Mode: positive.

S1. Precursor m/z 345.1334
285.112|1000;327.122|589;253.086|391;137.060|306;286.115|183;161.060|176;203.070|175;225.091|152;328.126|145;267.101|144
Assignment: Likely formula C19H20O6 ([M+H]+, ion C19H21O6+). Eluted at 2.5 min.
Peak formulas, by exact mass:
- 327.122 = C19H19O5+ loss of H2O
- 285.112 = C17H17O4+ loss of C2H4O2
- 267.101 = C17H15O3+ loss of C2H6O3
- 253.086 = C16H13O3+ loss of C3H8O3
- 225.091 = C15H13O2+
- 203.070 = C12H11O3+
- 161.060 = C10H9O2+
- 137.060 = C8H9O2+

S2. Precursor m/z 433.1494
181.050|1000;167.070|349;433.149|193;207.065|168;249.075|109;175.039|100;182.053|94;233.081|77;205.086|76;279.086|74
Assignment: Likely formula C22H24O9 ([M+H]+, ion C22H25O9+). Eluted at 2.5 min.
Peak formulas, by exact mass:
- 433.149 = C22H25O9+ (precursor)
- 279.086 = C14H15O6+
- 249.075 = C13H13O5+
- 233.081 = C13H13O4+
- 207.065 = C11H11O4+
- 205.086 = C12H13O3+
- 181.050 = C9H9O4+
- 175.039 = C10H7O3+
- 167.070 = C9H11O3+
Ranked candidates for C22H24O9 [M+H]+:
- COc1cc(CC2C(=O)OCC2C(=O)c2cc(OC)c(O)c(OC)c2)cc(OC)c1O (in silico), p=0.09
- COc1cc(C2OC(=O)C3C(c4cc(OC)c(O)c(OC)c4)OCC23)cc(OC)c1O (in silico), p=0.05
- C=C(C(=O)c1cc(OC)c(O)c(OC)c1)C(CO)C(=O)c1cc(OC)c(O)c(OC)c1, p=0.03
- other, p=0.83

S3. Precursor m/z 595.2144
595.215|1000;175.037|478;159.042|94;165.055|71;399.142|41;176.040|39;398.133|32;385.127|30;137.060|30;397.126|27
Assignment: Likely formula C30H36O11 ([M+Na]+, ion C30H36NaO11+). Another ion of the same compound would help confirm this. Eluted at 2.6 min.
Peak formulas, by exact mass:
- 595.215 = C30H36NaO11+ (precursor)
- 397.126 = C20H22NaO7+
- 175.037 = C8H8NaO3+
- 165.055 = C9H9O3+
- 159.042 = C8H8NaO2+
- 137.060 = C8H9O2+

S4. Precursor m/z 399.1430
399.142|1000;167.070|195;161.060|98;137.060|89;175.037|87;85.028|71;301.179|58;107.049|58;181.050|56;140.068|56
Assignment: Best ion formula, uncertain: C22H23O7+. Eluted at 2.6 min.
Peak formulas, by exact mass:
- 399.142 = C22H23O7+ (precursor)
- 181.050 = C9H9O4+
- 167.070 = C9H11O3+
- 161.060 = C10H9O2+
- 137.060 = C8H9O2+
- 107.049 = C7H7O+
- 85.028 = C4H5O2+

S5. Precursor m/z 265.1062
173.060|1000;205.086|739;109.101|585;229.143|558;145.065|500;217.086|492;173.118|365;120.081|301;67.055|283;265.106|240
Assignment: Mass differences fit C2H4O2 to 205.086. Tentative formulas, best first: C14H17O5+ 0.59. If C14H17O5+: main product ions: 217.086 C13H13O3+, 205.086 C12H13O3+, 173.060 C11H9O2+, 145.065 C10H9O+, 109.101 C8H13+, 67.055 C5H7+. Eluted at 2.7 min.

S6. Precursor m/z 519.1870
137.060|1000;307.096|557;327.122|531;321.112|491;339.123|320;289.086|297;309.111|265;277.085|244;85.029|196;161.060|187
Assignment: [M+H]+ of C26H30O11; a weak lead is COc1cc(C2Oc3c(OC)cc(C=CC=O)cc3C2COC2OC(CO)C(O)C(O)C2O)ccc1O or something close to it. Likely class: 2-arylbenzofuran flavonoids. Eluted at 2.7 min.
Peak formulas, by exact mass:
- 339.123 = C20H19O5+
- 327.122 = C19H19O5+
- 321.112 = C20H17O4+
- 309.111 = C19H17O4+
- 307.096 = C19H15O4+
- 277.085 = C18H13O3+
- 161.060 = C10H9O2+
- 137.060 = C8H9O2+
- 85.029 = C4H5O2+
Ranked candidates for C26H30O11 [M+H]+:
- COc1cc(C2Oc3c(OC)cc(C=CC=O)cc3C2COC2OC(CO)C(O)C(O)C2O)ccc1O, p=0.20
- other, p=0.80

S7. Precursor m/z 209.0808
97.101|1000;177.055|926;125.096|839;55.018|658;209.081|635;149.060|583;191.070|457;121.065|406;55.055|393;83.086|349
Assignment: Ion formula C11H13O4+; adduct and structure open. Eluted at 2.7 min.
Peak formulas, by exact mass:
- 209.081 = C11H13O4+ (precursor)
- 191.070 = C11H11O3+ loss of H2O
- 177.055 = C10H9O3+ loss of CH4O
- 149.060 = C9H9O2+ loss of C2H4O2
- 125.096 = C8H13O+ loss of C3O3
- 121.065 = C8H9O+ loss of C3H4O3
- 55.055 = C4H7+
- 55.018 = C3H3O+

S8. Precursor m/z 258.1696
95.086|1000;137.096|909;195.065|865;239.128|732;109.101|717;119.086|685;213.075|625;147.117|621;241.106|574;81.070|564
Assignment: Likely formula C13H20O4 ([M+NH4]+, ion C13H24NO4+). Eluted at 2.8 min.
Peak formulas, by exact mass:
- 147.117 = C11H15+
- 137.096 = C9H13O+
- 119.086 = C9H11+
- 109.101 = C8H13+
- 95.086 = C7H11+
- 81.070 = C6H9+

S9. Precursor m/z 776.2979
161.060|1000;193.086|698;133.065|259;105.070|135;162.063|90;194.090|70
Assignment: Best ion formula, uncertain: C34H50NO19+. Eluted at 2.8 min.
Peak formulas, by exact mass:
- 193.086 = C11H13O3+
- 161.060 = C10H9O2+
- 133.065 = C9H9O+
- 105.070 = C8H9+

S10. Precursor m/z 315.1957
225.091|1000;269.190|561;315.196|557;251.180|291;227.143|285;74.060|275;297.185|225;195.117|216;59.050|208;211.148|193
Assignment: Ion formula C20H27O3+; adduct and structure open. Likely class: Prenol lipids. Eluted at 2.9 min.
Peak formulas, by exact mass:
- 315.196 = C20H27O3+ (precursor)
- 297.185 = C20H25O2+ loss of H2O
- 269.190 = C19H25O+ loss of CH2O2
- 251.180 = C19H23+ loss of CH2O2 + H2O
- 227.143 = C16H19O+ loss of C4H8O2
- 211.148 = C16H19+
- 195.117 = C15H15+
- 59.050 = C3H7O+
Ranked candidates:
- CC(C)(O)c1ccc2c(c1)C(O)CC1C(C)(C(=O)O)CCCC21C as [M+H-H2O]+, p=0.15
- CC(C)c1ccc2c(c1)C(=O)CC1C(C)(C(=O)O)CCCC21C as [M+H]+, p=0.10
- other, p=0.75

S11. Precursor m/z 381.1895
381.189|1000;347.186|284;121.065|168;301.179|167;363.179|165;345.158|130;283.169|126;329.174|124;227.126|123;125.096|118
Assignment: Ion formula C20H29O7+; adduct and structure open. Eluted at 3.0 min.
Peak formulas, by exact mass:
- 381.189 = C20H29O7+ (precursor)
- 363.179 = C20H27O6+ loss of H2O
- 301.179 = C19H25O3+ loss of CH4O4
- 283.169 = C19H23O2+ loss of CH6O5
- 125.096 = C8H13O+
- 121.065 = C8H9O+

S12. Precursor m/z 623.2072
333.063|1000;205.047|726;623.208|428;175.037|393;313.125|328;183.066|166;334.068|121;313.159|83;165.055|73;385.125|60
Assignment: Likely formula C31H36O12 ([M+Na]+, ion C31H36NaO12+). This scan alone may not settle the call. Eluted at 3.0 min.
Peak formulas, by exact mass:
- 623.208 = C31H36NaO12+ (precursor)
- 385.125 = C19H22NaO7+
- 313.159 = C23H21O+
- 313.125 = C13H22NaO7+
- 205.047 = C9H10NaO4+
- 183.066 = C9H11O4+
- 175.037 = C8H8NaO3+
- 165.055 = C9H9O3+

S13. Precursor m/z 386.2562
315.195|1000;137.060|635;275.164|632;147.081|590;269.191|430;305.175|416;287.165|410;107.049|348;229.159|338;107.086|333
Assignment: Likely formula C20H32O6 ([M+NH4]+, ion C20H36NO6+). Eluted at 3.1 min.
Peak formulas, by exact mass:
- 315.195 = C20H27O3+ loss of H9NO3
- 305.175 = C18H25O4+ loss of C2H11NO2
- 287.165 = C18H23O3+ loss of C2H13NO3
- 275.164 = C17H23O3+
- 269.191 = C19H25O+
- 147.081 = C10H11O+
- 137.060 = C8H9O2+
- 107.086 = C8H11+
- 107.049 = C7H7O+

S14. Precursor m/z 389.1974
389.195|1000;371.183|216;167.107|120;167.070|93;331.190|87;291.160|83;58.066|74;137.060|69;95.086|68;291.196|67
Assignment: Low-mass fragments fit 95.086 C7H11+, 58.066 C3H8N+. Eluted at 3.2 min.

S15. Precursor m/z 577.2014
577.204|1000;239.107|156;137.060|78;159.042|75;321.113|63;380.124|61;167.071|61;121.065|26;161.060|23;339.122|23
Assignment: Likely formula C30H34O10 ([M+Na]+, ion C30H34NaO10+). This scan alone may not settle the call. Eluted at 3.2 min.
Peak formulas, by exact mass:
- 577.204 = C30H34NaO10+ (precursor)
- 321.113 = C20H17O4+
- 239.107 = C16H15O2+
- 167.071 = C9H11O3+
- 161.060 = C10H9O2+
- 159.042 = C8H8NaO2+
- 137.060 = C8H9O2+
- 121.065 = C8H9O+

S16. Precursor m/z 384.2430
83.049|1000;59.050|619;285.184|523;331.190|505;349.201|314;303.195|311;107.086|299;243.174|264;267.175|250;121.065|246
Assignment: Low-mass fragments fit 121.065 C8H9O+, 107.086 C8H11+, 83.049 C5H7O+, 59.050 C3H7O+. Eluted at 3.2 min.

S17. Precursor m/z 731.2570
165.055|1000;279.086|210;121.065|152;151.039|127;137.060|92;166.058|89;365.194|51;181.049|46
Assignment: Best ion formula, uncertain: C36H43O16+. Eluted at 3.3 min.
Peak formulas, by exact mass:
- 279.086 = C14H15O6+
- 181.049 = C9H9O4+
- 165.055 = C9H9O3+
- 151.039 = C8H7O3+
- 137.060 = C8H9O2+
- 121.065 = C8H9O+

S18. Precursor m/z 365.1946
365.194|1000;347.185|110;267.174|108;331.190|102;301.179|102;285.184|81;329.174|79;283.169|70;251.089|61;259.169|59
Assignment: Likely formula C20H28O6 ([M+H]+, ion C20H29O6+). This scan alone may not settle the call. Eluted at 3.4 min.
Peak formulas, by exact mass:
- 365.194 = C20H29O6+ (precursor)
- 347.185 = C20H27O5+ loss of H2O
- 329.174 = C20H25O4+ loss of 2 H2O
- 301.179 = C19H25O3+ loss of CH2O2 + H2O
- 285.184 = C19H25O2+ loss of CH4O4
- 283.169 = C19H23O2+ loss of CH6O4
- 267.174 = C19H23O+ loss of CH6O5
- 259.169 = C17H23O2+

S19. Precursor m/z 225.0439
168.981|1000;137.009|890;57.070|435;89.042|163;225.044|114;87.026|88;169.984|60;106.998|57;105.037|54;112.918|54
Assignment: Best ion formula, uncertain: C8H17OS3+. Eluted at 3.4 min.
Peak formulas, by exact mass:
- 225.044 = C8H17OS3+ (precursor)
- 168.981 = C4H9OS3+ loss of C4H8
- 137.009 = C4H9OS2+ loss of C4H8S
- 106.998 = C3H7S2+
- 105.037 = C4H9OS+
- 89.042 = C4H9S+
- 87.026 = C4H7S+
- 57.070 = C4H9+
Ranked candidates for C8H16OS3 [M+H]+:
- CC1(C)CS(=O)CC(C)(C)SS1 (in silico), p=0.08
- Foetisulfide A, CCC(C)SSCC=C[S+](C)[O-], p=0.05
- CC1(C)CS(=O)C(C)(C)CSS1 (in silico), p=0.04
- CC1(C)CSSCC(C)(C)S1=O (in silico), p=0.03
- other, p=0.80

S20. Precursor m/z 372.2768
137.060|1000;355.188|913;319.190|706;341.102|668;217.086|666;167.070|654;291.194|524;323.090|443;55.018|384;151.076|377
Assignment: Low-mass fragments fit 55.018 C3H3O+. Eluted at 3.4 min.

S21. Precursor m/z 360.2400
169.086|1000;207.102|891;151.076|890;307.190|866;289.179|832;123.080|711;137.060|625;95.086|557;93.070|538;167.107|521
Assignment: Best ion formula, uncertain: C18H34NO6+. This scan alone may not settle the call. Eluted at 3.5 min.
Peak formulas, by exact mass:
- 307.190 = C18H27O4+ loss of 2 H2O + NH3
- 289.179 = C18H25O3+ loss of H9NO3
- 169.086 = C9H13O3+
- 167.107 = C10H15O2+
- 151.076 = C9H11O2+
- 137.060 = C8H9O2+
- 123.080 = C8H11O+
- 95.086 = C7H11+
- 93.070 = C7H9+

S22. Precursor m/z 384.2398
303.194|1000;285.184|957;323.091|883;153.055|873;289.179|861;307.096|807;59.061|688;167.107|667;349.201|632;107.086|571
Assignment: Best ion formula, uncertain: C20H34NO6+. This scan alone may not settle the call. Eluted at 3.5 min.
Peak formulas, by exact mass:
- 349.201 = C20H29O5+ loss of H2O + NH3
- 303.194 = C19H27O3+ loss of CH7NO3
- 289.179 = C18H25O3+ loss of C2H9NO3
- 285.184 = C19H25O2+ loss of CH9NO4
- 167.107 = C10H15O2+
- 153.055 = C8H9O3+
- 107.086 = C8H11+

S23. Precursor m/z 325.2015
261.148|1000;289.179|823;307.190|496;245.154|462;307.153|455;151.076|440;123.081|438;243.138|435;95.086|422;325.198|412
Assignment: Best ion formula, uncertain: C18H29O5+. Eluted at 3.5 min.
Peak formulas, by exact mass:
- 325.198 = C18H29O5+ (precursor)
- 307.190 = C18H27O4+ loss of H2O
- 289.179 = C18H25O3+ loss of 2 H2O
- 261.148 = C16H21O3+ loss of C2H8O2
- 245.154 = C16H21O2+ loss of C2H8O3
- 243.138 = C16H19O2+ loss of C2H10O3
- 151.076 = C9H11O2+
- 123.081 = C8H11O+
- 95.086 = C7H11+

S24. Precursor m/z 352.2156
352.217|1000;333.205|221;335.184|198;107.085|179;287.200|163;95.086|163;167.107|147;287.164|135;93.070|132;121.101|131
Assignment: Best ion formula, uncertain: C16H34NO5S+. Another ion of the same compound would help confirm this. Eluted at 3.5 min.
Peak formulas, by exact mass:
- 352.217 = C16H34NO5S+ (precursor)
- 167.107 = C10H15O2+
- 121.101 = C9H13+
- 107.085 = C8H11+
- 95.086 = C7H11+
- 93.070 = C7H9+

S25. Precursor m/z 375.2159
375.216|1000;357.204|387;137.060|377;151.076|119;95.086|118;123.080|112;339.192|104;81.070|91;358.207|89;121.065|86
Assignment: Ion formula C22H31O5+; adduct and structure open. Eluted at 3.6 min.
Peak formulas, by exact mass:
- 375.216 = C22H31O5+ (precursor)
- 151.076 = C9H11O2+
- 137.060 = C8H9O2+
- 123.080 = C8H11O+
- 121.065 = C8H9O+
- 95.086 = C7H11+
- 81.070 = C6H9+

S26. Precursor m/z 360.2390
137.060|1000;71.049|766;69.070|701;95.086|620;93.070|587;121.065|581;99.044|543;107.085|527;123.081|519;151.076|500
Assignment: Best ion formula, uncertain: C18H34NO6+. This scan alone may not settle the call. Eluted at 3.6 min.
Peak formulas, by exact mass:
- 151.076 = C9H11O2+
- 137.060 = C8H9O2+
- 123.081 = C8H11O+
- 121.065 = C8H9O+
- 107.085 = C8H11+
- 99.044 = C5H7O2+
- 95.086 = C7H11+
- 93.070 = C7H9+
- 71.049 = C4H7O+
- 69.070 = C5H9+

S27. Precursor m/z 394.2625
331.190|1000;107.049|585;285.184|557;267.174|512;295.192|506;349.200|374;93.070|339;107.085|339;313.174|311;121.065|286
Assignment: Low-mass fragments fit 121.065 C8H9O+, 107.085 C8H11+, 107.049 C7H7O+, 93.070 C7H9+. Eluted at 3.6 min.

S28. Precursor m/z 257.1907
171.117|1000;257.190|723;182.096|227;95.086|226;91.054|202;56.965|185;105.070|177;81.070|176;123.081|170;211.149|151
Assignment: Best ion formula, uncertain: C18H25O+. Eluted at 3.7 min.
Peak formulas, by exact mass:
- 257.190 = C18H25O+ (precursor)
- 211.149 = C16H19+ loss of C2H6O
- 171.117 = C13H15+ loss of C5H10O
- 123.081 = C8H11O+
- 105.070 = C8H9+
- 95.086 = C7H11+
- 91.054 = C7H7+
- 81.070 = C6H9+

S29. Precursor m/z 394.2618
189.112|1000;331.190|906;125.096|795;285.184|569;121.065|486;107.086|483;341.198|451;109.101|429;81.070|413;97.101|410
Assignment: Low-mass fragments fit 125.096 C8H13O+, 121.065 C8H9O+, 109.101 C8H13+, 107.086 C8H11+, 97.101 C7H13+, 81.070 C6H9+. Eluted at 3.9 min.

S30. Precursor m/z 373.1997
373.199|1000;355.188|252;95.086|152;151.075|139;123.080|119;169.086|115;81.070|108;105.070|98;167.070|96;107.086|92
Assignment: Likely formula C20H30O5 ([M+Na]+, ion C20H30NaO5+). This scan alone may not settle the call. Eluted at 3.9 min.
Peak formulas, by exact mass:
- 373.199 = C20H30NaO5+ (precursor)
- 355.188 = C20H28NaO4+ loss of H2O
- 169.086 = C9H13O3+
- 167.070 = C9H11O3+
- 151.075 = C9H11O2+
- 123.080 = C8H11O+
- 107.086 = C8H11+
- 105.070 = C8H9+
- 95.086 = C7H11+
- 81.070 = C6H9+

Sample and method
Source: Mus musculus
Instrument: Q Exactive
Preparation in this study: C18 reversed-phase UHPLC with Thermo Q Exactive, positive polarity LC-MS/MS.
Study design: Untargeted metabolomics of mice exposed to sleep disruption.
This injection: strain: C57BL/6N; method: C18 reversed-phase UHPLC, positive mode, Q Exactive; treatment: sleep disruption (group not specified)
Dataset: ONR MouseStudy
